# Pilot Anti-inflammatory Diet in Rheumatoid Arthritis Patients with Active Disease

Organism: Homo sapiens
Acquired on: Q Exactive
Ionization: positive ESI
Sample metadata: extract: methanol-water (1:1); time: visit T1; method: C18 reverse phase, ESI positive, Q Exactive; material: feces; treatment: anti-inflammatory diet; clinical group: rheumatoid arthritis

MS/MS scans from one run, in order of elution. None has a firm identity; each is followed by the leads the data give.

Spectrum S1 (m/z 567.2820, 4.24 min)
118.0655=15 = C8H8N+; 120.0812=17 = C8H10N+; 127.1121=13 = C8H15O+; 136.0759=6 = C8H10NO+; 146.0603=100 = C9H8NO+; 156.1385=9 = C9H18NO+
175.0869=9 = C10H11N2O+; 182.0815=7 = C9H12NO3+; 184.1335=28 = C10H18NO2+; 203.0818=66 = C11H11N2O2+; 236.1073=10 = C16H14NO+; 265.0859=9 = C17H13O3+
282.1126=9 = C17H16NO3+; 329.1859=7 = C19H25N2O3+
Assignment: Tentative composition C30H39N4O7+.

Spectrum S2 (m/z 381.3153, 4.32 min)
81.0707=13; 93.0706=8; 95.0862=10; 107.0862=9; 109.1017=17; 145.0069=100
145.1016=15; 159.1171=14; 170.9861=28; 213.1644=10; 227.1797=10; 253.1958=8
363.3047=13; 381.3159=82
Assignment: Ion formula C27H41O+; adduct and structure open. Possibly formed in the source.

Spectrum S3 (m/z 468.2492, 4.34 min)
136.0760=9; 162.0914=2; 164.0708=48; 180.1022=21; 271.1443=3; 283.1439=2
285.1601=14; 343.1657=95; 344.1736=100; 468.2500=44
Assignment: Formula candidates: C26H34N3O5+ (100% of fragment height). The first would be C26H33N3O5 as [M+H]+. Under C26H34N3O5+: fragment formulas: 343.1657 C19H23N2O4+, 285.1601 C17H21N2O2+, 180.1022 C10H14NO2+, 164.0708 C9H10NO2+, 136.0760 C8H10NO+.

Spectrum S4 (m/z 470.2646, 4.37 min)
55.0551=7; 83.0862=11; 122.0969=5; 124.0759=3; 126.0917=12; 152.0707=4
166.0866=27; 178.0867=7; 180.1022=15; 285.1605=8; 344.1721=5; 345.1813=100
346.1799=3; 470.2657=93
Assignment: Small ions: 126.0917 C7H12NO+, 122.0969 C8H12N+, 83.0862 C6H11+, 55.0551 C4H7+. Formula candidates: C26H36N3O5+ (91% of fragment height).

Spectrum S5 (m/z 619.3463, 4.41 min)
148.0735=20 = C7H11NNaO+; 184.0737=3; 202.0842=85 = C10H13NNaO2+; 203.0876=4; 313.1525=4; 314.1554=4 = C22H20NO+
315.1683=100; 316.1714=2; 327.1681=21; 619.3463=4 = precursor
Assignment: [M+Na]+ of C33H48N4O6, probably Stercobilinogen, CCC1C(=O)NC(Cc2[nH]c(Cc3[nH]c(CC4NC(=O)C(C)C4CC)c(C)c3CCC(=O)O)c(CCC(=O)O)c2C)C1C.
Chance of each structure for C33H48N4O6 [M+Na]+: 0.77 Stercobilinogen, CCC1C(=O)NC(Cc2[nH]c(Cc3[nH]c(CC4NC(=O)C(C)C4CC)c(C)c3CCC(=O)O)c(CCC(=O)O)c2C)C1C; 0.23 none of these

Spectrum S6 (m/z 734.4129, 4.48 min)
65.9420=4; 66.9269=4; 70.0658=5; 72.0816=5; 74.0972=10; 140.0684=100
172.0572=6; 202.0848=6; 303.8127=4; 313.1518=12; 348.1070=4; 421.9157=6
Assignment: Small ions: 74.0972 C4H12N+, 72.0816 C4H10N+, 70.0658 C4H8N+.

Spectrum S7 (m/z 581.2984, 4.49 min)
113.0863=7; 118.0657=19 = C8H8N+; 120.0813=17 = C8H10N+; 141.1281=11 = C9H17O+; 146.0603=100 = C9H8NO+; 175.0873=8 = C10H11N2O+
198.1499=29 = C11H20NO2+; 203.0820=63 = C11H11N2O2+; 212.0272=7; 236.1085=10 = C16H14NO+; 265.2476=7; 282.1164=8
293.1317=9; 327.1332=10 = C15H21NO7+•
Assignment: Tentative composition C31H41N4O7+.

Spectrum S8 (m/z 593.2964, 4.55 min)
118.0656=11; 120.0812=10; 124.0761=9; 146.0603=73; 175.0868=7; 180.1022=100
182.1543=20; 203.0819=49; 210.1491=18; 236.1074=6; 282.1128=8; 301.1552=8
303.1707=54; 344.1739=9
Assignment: Small ions: 124.0761 C7H10NO+, 120.0812 C8H10N+, 118.0656 C8H8N+.

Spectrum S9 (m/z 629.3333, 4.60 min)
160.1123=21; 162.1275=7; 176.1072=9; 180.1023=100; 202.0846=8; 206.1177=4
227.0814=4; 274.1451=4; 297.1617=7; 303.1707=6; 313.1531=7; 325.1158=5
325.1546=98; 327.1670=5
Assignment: Small ions: 162.1275 C11H16N+, 160.1123 C11H14N+.

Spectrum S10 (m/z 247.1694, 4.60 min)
81.0706=33 = C6H9+; 93.0706=32 = C7H9+; 95.0863=30 = C7H11+; 107.0861=32 = C8H11+; 119.0859=31 = C9H11+; 124.0873=60
133.1016=27 = C10H13+; 145.1014=27 = C11H13+; 187.1484=33 = C14H19+ loss of C2H4O2; 201.1644=63 = C15H21+ loss of CH2O2; 215.1199=46; 224.1250=100
233.1303=28; 247.1696=83 = precursor
Assignment: Ion formula C16H23O2+; adduct and structure open.

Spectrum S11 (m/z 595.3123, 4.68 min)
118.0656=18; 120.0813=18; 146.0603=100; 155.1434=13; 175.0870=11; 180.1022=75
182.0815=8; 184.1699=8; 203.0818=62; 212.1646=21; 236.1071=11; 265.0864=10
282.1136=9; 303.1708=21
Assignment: Small ions: 155.1434 C10H19O+, 120.0813 C8H10N+, 118.0656 C8H8N+. Commonly read as 120.0813 (phenylalanine immonium), though other structures fit.

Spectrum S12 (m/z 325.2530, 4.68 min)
95.0167=17; 95.0859=13 = C7H11+; 107.0861=16 = C8H11+; 123.0443=11; 141.0547=12; 145.1013=23 = C11H13+
147.1171=73 = C11H15+; 160.1122=21; 185.1074=35; 199.1484=12 = C15H19+; 202.0844=15; 215.1797=11 = C16H23+
307.2421=26 = C23H31+ loss of H2O; 325.2531=100 = precursor
Assignment: Tentative composition C23H33O+.
Chance of each structure for C23H32O [M+H]+: 0.05 CC12CCCCC1=CCC1C2CCC2(C)C(c3ccoc3)CCC12; 0.04 CC12C=CCCC1CCC1C2CCC2(C)C(c3ccoc3)CCC12; 0.04 CC12CCCC=C1CCC1C2CCC2(C)C(c3ccco3)CCC12; 0.87 none of these

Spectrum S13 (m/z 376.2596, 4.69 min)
57.0708=10 = C4H9+; 81.0704=5 = C6H9+; 95.0866=6 = C7H11+; 109.1015=6 = C8H13+; 147.1175=6 = C11H15+; 209.1292=6 = C11H17N2O2+
292.2014=10 = C16H26N3O2+ loss of C5H8O; 293.1854=7 = C16H25N2O3+ loss of C5H9N; 302.1867=13 = C17H24N3O2+ loss of C4H10O; 308.8538=5; 322.2598=7; 340.2733=15
358.2805=17; 376.2592=100 = precursor
Assignment: Tentative composition C21H34N3O3+.

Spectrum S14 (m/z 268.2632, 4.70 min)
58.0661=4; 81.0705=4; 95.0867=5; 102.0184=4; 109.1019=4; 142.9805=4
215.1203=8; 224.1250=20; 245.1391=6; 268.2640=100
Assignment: Ion formula C17H34NO+; adduct and structure open. A better scan would help confirm this.

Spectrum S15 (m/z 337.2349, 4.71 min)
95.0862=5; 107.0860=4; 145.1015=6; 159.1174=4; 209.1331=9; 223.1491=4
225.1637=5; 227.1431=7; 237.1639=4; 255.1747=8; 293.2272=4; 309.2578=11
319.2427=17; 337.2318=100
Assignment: Small ions: 107.0860 C8H11+, 95.0862 C7H11+.

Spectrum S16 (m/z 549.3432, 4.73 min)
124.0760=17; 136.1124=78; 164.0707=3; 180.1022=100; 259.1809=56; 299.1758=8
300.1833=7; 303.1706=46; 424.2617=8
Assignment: Small ions: 136.1124 C9H14N+, 124.0760 C7H10NO+. Formula candidates: C32H45N4O4+ (88% of fragment height).

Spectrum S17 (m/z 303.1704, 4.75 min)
57.0708=3; 69.0707=2; 88.0766=4 = C4H10NO+; 106.0868=4 = C4H12NO2+; 124.0761=23 = C7H10NO+; 138.0912=2
180.1022=100 = C10H14NO2+; 243.1504=3; 284.2948=3; 303.1707=8 = precursor
Assignment: Tentative composition C17H23N2O3+.

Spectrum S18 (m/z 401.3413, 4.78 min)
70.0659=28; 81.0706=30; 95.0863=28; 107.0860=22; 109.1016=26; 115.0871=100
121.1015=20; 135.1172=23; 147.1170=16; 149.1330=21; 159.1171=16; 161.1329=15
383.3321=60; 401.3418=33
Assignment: Losses from the precursor: H2O to 383.3321. Small ions: 161.1329 C12H17+, 159.1171 C12H15+, 149.1330 C11H17+, 147.1170 C11H15+, 135.1172 C10H15+, 121.1015 C9H13+, 115.0871 C5H11N2O+, 109.1016 C8H13+, 107.0860 C8H11+, 95.0863 C7H11+, 81.0706 C6H9+, 70.0659 C4H8N+. Commonly read as 70.0659 (proline immonium), though other structures fit.

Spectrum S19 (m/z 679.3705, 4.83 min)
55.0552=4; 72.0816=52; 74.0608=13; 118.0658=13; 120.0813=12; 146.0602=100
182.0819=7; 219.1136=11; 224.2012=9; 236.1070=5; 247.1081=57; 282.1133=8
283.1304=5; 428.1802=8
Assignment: Small ions: 120.0813 C8H10N+, 118.0658 C8H8N+, 74.0608 C3H8NO+, 72.0816 C4H10N+.

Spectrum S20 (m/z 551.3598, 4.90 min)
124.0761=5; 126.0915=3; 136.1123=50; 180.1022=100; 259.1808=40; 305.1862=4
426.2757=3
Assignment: Small ions: 136.1123 C9H14N+, 124.0761 C7H10NO+. Formula candidates: C32H47N4O4+ (100% of fragment height).

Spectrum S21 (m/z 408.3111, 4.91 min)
107.0861=3; 121.1017=3; 133.1012=3; 147.1169=4; 159.1166=4; 211.1487=3
213.1644=7 = C16H21+; 227.1804=4; 285.2217=3; 319.2426=10 = C24H31+ loss of H11NO4; 337.2528=46 = C24H33O+ loss of H9NO3; 355.2637=100 = C24H35O2+ loss of 2 H2O + NH3
373.2744=36 = C24H37O3+ loss of H2O + NH3; 408.3119=6 = precursor
Assignment: [M+NH4]+ of C24H38O4; a weak lead is 7alpha-hydroxy-3-oxo-5beta-cholan-24-oate, CC(CCC(=O)O)C1CCC2C3C(O)CC4CC(=O)CCC4(C)C3CCC12C or something close to it. Likely class: Steroids and steroid derivatives.
Chance of each structure for C24H38O4 [M+NH4]+: 0.30 Apocholic acid, CC(CCC(=O)O)C1CCC2=C3CCC4CC(O)CCC4(C)C3CC(O)C21C; 0.12 7alpha-hydroxy-3-oxo-5beta-cholan-24-oate, CC(CCC(=O)O)C1CCC2C3C(O)CC4CC(=O)CCC4(C)C3CCC12C; 0.58 none of these

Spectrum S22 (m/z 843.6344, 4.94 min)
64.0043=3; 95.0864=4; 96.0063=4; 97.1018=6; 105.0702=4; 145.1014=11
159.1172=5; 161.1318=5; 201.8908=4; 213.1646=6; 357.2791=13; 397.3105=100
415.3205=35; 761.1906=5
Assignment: Small ions: 159.1172 C12H15+, 145.1014 C11H13+, 97.1018 C7H13+.

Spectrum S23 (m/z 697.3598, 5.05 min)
118.0660=10 = C8H8N+; 120.0812=65 = C8H10N+; 133.9458=5; 136.0760=5 = C8H10NO+; 146.0603=100 = C9H8NO+; 196.1697=9 = C12H22NO+
224.1652=7 = C13H22NO2+; 265.1341=11 = C17H17N2O+; 282.1146=6 = C17H16NO3+; 293.1293=27 = C18H17N2O2+; 309.1229=5 = C18H17N2O3+; 329.1507=6 = C18H21N2O4+
417.1763=5 = C20H25N4O6+; 474.2061=5
Assignment: Tentative composition C40H49N4O7+.

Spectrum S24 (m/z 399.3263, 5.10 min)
81.0707=24 = C6H9+; 95.0863=35 = C7H11+; 107.0863=19 = C8H11+; 109.1017=30 = C8H13+; 121.1017=18 = C9H13+; 133.1013=17 = C10H13+
135.1173=22 = C10H15+; 145.0612=59; 147.1173=18 = C11H15+; 149.1329=19 = C11H17+; 161.1328=28 = C12H17+; 175.1489=21 = C13H19+
189.1638=18 = C14H21+; 399.3273=100 = precursor
Assignment: Ion formula C27H43O2+; adduct and structure open. Likely class: Steroids and steroid derivatives.
Chance of each structure: 0.11 3beta,7beta-Dihydroxy-5beta-cholestan-26-oic acid, CC(CCCC(C)C1CCC2C3C(O)CC4CC(O)CCC4(C)C3CCC12C)C(=O)O as [M+H-2H2O]+; 0.10 3-hydroxy-5-cholestenoic acid, CC(CCCC(C)C1CCC2C3CC=C4CC(O)CCC4(C)C3CCC12C)C(=O)O as [M+H-H2O]+; 0.79 none of these

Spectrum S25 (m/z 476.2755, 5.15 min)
60.0189=5; 88.1010=6; 120.9668=16; 251.9525=7; 313.2729=38; 369.6646=7
415.2226=23 = C19H37NaO6P+ loss of C2H7NO; 418.0760=7; 433.2331=100 = C19H39NaO7P+ loss of C2H5N; 476.2798=13 = precursor
Assignment: A weak lead: LPE 16:0, C21H44NO7P, [M+Na]+. Another ion of the same compound would help confirm this.

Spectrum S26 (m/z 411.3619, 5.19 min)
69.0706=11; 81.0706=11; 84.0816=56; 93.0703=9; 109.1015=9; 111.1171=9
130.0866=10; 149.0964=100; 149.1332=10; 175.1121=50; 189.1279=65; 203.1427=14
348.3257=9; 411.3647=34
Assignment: Small ions: 149.1332 C11H17+, 130.0866 C6H12NO2+, 111.1171 C8H15+, 109.1015 C8H13+, 93.0703 C7H9+, 84.0816 C5H10N+, 81.0706 C6H9+, 69.0706 C5H9+. Commonly read as 84.0816 (lysine or pipecolate immonium), though other structures fit.

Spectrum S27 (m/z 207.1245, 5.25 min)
83.0612=18 = C4H7N2+; 84.0450=6 = C4H6NO+; 95.0864=4; 115.9645=100; 116.9717=4; 124.0873=20 = C6H10N3+ loss of C4H5NO
133.1016=4; 133.9749=33; 148.0872=37 = C8H10N3+ loss of C2H5NO; 165.1138=94 = C8H13N4+ loss of C2H2O; 165.9912=9; 166.0976=34 = C8H12N3O+ loss of C2H3N
184.0013=14; 207.1239=35 = precursor
Assignment: Ion formula C10H15N4O+; adduct and structure open.

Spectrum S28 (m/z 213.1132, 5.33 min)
53.9720=3; 73.0655=15 = C4H9O+; 88.0762=9; 97.0652=6 = C6H9O+; 109.0288=7 = C6H5O2+; 125.0604=4 = C7H9O2+ loss of C4H8O2
139.0393=17 = C7H7O3+ loss of C4H10O; 141.0545=25 = C7H9O3+ loss of C4H8O; 149.9409=5; 192.2330=4; 213.1134=100 = precursor
Assignment: C11H17O4+; most likely C11H16O4 as [M+H]+. No structure assigned.

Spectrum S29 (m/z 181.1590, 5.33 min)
55.0551=11 = C4H7+; 69.0707=14 = C5H9+; 81.0707=13 = C6H9+; 83.0863=22 = C6H11+ loss of C6H10O; 95.0861=13 = C7H11+ loss of C5H10O; 97.1015=10 = C7H13+ loss of C5H8O
98.9619=8; 107.0859=15 = C8H11+ loss of C4H10O; 116.9723=100; 121.1016=13 = C9H13+ loss of C3H8O; 139.9880=32; 140.0684=9
163.1483=30 = C12H19+ loss of H2O; 181.1590=35 = precursor
Assignment: Ion formula C12H21O+; adduct and structure open.
